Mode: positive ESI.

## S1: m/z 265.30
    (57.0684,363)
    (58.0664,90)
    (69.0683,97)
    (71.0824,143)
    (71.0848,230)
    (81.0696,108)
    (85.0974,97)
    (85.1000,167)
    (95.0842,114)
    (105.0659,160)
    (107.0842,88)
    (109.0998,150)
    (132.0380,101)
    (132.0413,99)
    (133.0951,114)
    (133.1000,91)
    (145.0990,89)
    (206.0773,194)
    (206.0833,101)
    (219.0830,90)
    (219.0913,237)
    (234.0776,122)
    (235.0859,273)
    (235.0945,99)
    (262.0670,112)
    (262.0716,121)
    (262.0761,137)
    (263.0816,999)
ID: No confident match or formula. It comes off at 11.3 min.

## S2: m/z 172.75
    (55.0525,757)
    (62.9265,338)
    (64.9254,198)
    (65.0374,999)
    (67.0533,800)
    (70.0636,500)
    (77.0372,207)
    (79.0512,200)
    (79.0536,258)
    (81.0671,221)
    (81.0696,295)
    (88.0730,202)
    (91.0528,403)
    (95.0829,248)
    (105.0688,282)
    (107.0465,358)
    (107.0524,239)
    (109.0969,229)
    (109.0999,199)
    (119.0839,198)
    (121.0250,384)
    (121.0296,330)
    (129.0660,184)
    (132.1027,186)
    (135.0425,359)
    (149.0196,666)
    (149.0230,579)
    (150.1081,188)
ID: Not annotated. It comes off at 11.3 min.

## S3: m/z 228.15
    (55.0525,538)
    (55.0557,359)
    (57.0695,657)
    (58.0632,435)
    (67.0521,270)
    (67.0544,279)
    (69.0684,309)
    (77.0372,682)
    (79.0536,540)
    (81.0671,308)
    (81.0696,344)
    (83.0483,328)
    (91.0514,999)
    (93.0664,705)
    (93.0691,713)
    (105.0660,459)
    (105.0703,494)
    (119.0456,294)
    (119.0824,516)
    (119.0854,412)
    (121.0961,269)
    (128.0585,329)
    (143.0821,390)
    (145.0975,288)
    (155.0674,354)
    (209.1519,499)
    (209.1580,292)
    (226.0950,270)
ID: Small ions: 119.0854 C9H11+, 105.0703 C8H9+, 81.0696 C6H9+, 67.0544 C5H7+, 57.0695 C4H9+. It comes off at 11.3 min.

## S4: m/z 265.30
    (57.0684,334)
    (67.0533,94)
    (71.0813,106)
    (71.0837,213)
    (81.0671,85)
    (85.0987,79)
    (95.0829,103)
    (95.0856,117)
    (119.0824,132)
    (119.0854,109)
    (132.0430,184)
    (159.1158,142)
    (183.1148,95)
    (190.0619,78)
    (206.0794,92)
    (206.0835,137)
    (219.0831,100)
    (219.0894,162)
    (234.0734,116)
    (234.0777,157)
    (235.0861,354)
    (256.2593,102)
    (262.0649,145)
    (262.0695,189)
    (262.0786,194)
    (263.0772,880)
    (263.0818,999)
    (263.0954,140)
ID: Not annotated. It comes off at 11.3 min.

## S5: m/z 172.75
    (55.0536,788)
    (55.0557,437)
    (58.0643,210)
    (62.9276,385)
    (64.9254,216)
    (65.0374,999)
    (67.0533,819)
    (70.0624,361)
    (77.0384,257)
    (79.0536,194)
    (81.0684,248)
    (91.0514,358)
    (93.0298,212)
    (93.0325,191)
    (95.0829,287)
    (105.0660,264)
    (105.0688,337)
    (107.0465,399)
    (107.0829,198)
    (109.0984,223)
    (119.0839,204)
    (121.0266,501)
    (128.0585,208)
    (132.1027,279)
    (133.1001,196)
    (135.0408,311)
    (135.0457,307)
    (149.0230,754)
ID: Unassigned. It comes off at 11.3 min.

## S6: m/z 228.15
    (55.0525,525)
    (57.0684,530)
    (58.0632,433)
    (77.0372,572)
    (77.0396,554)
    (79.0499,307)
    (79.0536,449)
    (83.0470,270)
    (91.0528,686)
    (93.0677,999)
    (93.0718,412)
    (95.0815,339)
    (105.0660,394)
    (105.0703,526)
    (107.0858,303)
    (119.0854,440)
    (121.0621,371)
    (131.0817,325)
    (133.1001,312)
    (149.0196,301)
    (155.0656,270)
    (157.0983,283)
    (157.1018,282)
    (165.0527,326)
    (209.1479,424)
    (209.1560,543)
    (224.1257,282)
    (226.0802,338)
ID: Small ions: 119.0854 C9H11+, 107.0858 C8H11+, 105.0703 C8H9+. It comes off at 11.3 min.

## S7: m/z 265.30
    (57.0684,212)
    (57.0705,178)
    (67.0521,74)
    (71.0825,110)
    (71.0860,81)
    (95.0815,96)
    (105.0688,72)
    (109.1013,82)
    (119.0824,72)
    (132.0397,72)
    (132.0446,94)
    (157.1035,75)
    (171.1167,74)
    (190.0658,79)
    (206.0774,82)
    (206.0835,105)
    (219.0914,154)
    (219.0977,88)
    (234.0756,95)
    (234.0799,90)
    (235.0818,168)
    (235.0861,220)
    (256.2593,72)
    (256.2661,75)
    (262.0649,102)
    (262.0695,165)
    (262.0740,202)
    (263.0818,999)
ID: Not annotated. It comes off at 11.3 min.

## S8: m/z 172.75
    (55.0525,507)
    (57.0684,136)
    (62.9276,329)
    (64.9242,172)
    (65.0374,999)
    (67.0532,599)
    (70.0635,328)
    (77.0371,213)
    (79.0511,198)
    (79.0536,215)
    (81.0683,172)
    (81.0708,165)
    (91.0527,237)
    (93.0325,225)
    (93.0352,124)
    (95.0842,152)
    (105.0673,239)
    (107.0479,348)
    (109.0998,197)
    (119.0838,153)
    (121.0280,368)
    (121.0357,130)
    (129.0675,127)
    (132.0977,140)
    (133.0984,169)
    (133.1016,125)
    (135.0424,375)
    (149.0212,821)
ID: Unassigned. It comes off at 11.3 min.

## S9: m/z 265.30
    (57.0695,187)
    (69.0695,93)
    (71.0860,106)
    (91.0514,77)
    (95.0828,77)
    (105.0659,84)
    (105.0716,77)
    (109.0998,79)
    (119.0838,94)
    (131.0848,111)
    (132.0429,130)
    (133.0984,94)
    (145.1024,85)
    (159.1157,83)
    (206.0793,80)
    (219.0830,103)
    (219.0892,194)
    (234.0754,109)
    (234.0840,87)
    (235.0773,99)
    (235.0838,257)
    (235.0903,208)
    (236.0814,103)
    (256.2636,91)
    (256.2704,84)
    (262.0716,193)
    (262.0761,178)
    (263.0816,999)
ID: Small ions: 57.0695 C4H9+. It comes off at 11.3 min.

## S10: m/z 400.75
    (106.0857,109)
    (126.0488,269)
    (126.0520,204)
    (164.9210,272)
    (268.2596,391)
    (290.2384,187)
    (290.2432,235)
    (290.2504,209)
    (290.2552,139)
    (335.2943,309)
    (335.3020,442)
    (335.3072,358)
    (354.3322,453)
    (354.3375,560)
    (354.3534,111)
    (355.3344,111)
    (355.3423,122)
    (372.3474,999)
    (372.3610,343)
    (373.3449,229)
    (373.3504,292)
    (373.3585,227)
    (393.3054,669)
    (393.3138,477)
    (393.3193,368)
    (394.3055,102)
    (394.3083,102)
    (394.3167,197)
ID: Unknown. It comes off at 11.3 min.

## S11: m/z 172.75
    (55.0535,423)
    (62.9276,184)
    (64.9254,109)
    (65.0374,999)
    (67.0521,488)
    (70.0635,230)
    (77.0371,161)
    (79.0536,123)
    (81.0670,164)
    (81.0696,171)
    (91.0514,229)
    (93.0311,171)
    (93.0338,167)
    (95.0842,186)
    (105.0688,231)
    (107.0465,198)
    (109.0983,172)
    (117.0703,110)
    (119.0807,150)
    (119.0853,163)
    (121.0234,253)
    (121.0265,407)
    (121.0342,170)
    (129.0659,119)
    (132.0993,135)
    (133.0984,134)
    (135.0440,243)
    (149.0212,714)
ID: Not annotated. It comes off at 11.4 min.

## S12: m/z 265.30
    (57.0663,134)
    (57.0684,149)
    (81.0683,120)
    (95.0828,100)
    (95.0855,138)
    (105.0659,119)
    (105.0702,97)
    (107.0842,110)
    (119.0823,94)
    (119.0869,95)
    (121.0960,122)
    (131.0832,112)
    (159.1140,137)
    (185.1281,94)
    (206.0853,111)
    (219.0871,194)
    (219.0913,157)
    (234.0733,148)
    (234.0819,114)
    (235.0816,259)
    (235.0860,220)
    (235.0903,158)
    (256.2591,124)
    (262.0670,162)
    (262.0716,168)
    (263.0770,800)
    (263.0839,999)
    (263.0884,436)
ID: No confident match or formula. It comes off at 11.4 min.

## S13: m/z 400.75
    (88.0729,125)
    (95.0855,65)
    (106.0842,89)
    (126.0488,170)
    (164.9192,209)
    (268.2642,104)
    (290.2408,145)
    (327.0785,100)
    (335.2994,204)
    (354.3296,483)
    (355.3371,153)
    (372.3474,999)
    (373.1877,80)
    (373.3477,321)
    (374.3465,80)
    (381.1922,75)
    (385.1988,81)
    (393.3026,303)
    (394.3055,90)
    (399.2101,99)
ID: Small ions: 95.0855 C7H11+. It comes off at 11.4 min.

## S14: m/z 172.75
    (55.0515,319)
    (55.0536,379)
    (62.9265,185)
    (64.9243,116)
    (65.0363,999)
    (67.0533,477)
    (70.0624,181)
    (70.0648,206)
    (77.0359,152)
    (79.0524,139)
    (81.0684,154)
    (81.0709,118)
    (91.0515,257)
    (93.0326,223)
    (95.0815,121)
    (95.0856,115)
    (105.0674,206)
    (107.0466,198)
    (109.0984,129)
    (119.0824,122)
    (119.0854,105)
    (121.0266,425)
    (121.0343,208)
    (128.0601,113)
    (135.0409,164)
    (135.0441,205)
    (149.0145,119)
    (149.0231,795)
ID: No annotation. It comes off at 11.4 min.

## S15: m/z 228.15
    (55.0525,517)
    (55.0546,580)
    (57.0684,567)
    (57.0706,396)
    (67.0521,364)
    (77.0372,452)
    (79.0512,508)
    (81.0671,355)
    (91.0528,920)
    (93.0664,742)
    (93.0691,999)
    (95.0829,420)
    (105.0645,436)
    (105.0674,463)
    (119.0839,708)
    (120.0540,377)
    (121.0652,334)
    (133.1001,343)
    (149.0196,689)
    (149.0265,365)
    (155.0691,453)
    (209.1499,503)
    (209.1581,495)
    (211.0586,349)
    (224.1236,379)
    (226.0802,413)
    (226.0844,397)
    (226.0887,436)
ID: Small ions: 55.0546 C4H7+. It comes off at 11.4 min.

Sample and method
Source given for the study: Water
Material: drinking water passive sampler extract
Method: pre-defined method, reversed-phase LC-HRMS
Tags: Network
